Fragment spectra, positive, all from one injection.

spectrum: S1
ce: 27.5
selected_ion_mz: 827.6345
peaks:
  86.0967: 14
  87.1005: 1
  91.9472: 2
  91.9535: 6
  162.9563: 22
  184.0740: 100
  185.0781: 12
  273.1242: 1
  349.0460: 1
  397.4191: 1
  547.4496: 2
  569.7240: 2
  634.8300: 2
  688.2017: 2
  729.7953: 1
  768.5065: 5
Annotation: Tentative composition C47H89NO8P+. The spectrum may be mixed. It comes off at 775 s.

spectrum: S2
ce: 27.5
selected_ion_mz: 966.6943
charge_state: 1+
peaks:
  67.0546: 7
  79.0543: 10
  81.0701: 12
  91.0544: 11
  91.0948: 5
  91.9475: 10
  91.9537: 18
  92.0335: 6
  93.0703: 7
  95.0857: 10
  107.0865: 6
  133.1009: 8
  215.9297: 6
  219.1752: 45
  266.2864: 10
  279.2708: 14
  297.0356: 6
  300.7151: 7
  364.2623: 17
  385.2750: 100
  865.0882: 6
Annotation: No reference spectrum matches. No confident formula. Small ions: 107.0865 C8H11+, 95.0857 C7H11+, 93.0703 C7H9+, 91.0544 C7H7+, 81.0701 C6H9+, 79.0543 C6H7+, 67.0546 C5H7+. It comes off at 778 s.

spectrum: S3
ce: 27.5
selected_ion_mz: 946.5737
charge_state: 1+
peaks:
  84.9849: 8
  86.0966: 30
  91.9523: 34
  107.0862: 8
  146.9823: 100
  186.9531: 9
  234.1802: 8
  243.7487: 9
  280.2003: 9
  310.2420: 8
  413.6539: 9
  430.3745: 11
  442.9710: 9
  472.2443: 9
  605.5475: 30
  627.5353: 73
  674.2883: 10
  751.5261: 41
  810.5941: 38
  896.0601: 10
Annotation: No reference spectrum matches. No confident formula. Small ions: 107.0862 C8H11+, 86.0966 C5H12N+. Possible markers: 86.0966 (leucine or isoleucine immonium). It comes off at 781 s.

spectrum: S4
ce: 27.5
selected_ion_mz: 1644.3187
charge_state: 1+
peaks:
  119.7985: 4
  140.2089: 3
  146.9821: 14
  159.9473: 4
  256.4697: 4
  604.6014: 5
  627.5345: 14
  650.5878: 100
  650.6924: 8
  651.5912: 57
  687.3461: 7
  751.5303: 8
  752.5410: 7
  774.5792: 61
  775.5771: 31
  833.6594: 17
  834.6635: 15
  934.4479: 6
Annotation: Tentative composition C94H182N4NaO12P2+. Another ion of the same compound would help confirm this. Much of the strong signal is not assigned to this ion. It comes off at 787 s.

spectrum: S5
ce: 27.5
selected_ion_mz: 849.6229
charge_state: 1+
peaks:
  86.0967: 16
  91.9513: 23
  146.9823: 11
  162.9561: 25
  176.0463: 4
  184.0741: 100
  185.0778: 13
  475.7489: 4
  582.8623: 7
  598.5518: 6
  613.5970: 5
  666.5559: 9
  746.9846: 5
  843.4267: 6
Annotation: Tentatively the lipid SM 42:3;O2 (C47H91N2O6P, [M+K]+). Another ion of the same compound would help confirm this. Estimated probability 0.66. It comes off at 790 s.
Peak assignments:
86.0967 C5H12N+
162.9561 C2H5KO4P+
613.5970 C42H77O2+

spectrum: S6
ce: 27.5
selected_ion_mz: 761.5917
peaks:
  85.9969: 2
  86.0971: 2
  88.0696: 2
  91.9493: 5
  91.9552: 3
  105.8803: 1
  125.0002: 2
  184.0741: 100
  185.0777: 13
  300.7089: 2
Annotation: Likely the lipid PC 34:1 (C42H82NO8P, [M+H]+). What was isolated is the M+1 isotope of that ion. Estimated probability 0.81. It comes off at 790 s.

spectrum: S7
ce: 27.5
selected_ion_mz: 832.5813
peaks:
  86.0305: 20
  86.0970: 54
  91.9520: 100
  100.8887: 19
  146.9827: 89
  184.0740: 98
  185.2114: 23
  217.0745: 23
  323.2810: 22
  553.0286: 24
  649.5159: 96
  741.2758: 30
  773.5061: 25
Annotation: Ion formula C46H84NNaO8P+; adduct and structure open. Likely class: Glycerophospholipids. This scan alone may not settle the call. Estimated probability 0.95. It comes off at 791 s.
Peak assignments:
86.0970 C5H12N+
146.9827 C2H5NaO4P+
773.5061 C43H75NaO8P+ loss of C3H9N

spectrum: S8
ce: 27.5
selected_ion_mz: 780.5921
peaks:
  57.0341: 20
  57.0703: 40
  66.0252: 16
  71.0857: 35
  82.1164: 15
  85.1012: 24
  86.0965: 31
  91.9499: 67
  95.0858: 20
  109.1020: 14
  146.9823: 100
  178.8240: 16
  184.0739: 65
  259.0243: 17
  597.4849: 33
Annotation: Tentative composition C45H83NO7P+. Likely class: Glycerophospholipids. This scan alone may not settle the call. Estimated probability 0.81. It comes off at 791 s.
Peak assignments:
57.0341 C3H5O+
57.0703 C4H9+
71.0857 C5H11+
85.1012 C6H13+
86.0965 C5H12N+
95.0858 C7H11+
109.1020 C8H13+
184.0739 C5H15NO4P+
597.4849 C32H70O7P+

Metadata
Source: Mus musculus
Acquired on: Thermo Q Exactive Orbitrap
Study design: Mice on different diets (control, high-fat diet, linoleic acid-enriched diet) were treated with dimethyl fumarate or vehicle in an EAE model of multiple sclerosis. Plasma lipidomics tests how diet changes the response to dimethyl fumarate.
Material: blood plasma
Treatment: dimethyl fumarate
Medium: control diet
Sample: chromatography: Reversed phase; Thermo Acclaim C30 (150 x 2.1mm,3um); diet: ctrl
Data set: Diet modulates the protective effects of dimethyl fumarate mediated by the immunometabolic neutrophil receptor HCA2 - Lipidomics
